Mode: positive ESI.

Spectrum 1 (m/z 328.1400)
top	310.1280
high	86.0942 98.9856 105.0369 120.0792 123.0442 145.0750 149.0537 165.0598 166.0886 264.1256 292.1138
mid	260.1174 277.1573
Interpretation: Composition C15H22NO7+; not identified further. This scan alone may not settle the call. Some main peaks are unassigned, so the spectrum may be mixed. Elutes at 1.1 min.

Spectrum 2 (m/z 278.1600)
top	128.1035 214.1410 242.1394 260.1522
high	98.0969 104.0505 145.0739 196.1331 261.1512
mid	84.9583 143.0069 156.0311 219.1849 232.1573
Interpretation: Composition C12H24NO6+; not identified further. Elutes at 1.1 min.

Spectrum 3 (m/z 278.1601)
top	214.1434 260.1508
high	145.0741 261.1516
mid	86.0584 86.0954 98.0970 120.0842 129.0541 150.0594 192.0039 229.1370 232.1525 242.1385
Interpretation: Best ion formula, uncertain: C12H24NO6+. Elutes at 1.1 min.

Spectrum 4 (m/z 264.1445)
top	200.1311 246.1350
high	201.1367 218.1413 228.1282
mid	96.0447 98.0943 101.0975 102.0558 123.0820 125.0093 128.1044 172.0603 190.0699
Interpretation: Best ion formula, uncertain: C11H22NO6+. Some main peaks are unassigned, so the spectrum may be mixed. Elutes at 1.1 min.

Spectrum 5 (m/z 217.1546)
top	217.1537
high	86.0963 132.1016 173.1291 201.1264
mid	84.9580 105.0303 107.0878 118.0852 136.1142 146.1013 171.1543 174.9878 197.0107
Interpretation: Best ion formula, uncertain: C10H21N2O3+. Elutes at 1.1 min.

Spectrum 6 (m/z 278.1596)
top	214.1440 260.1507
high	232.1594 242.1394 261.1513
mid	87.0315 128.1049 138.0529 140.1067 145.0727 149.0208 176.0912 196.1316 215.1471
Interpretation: Best ion formula, uncertain: C12H24NO6+. This scan alone may not settle the call. Elutes at 1.1 min.

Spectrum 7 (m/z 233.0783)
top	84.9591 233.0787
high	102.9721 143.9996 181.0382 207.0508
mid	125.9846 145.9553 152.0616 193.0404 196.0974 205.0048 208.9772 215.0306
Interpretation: Composition C11H14NaO4+; not identified further. Another ion of the same compound would help confirm this. Some main peaks are unassigned, so the spectrum may be mixed. Elutes at 1.1 min.

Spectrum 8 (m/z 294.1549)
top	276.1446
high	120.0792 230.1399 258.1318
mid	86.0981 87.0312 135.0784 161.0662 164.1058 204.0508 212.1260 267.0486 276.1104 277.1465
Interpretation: Ion C12H24NO7+, likely [M+H]+ of C12H23NO7; structure open. Elutes at 1.1 min.

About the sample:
Source: Homo sapiens
Instrument: maXis
Extract: 90% EtOH
Treatment: antibiotic use within <6 months
Clinical group: born by C-section
Material: stool
Title: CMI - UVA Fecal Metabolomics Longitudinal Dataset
Tags: CMI, GNPS, Fecal, Metabolomics
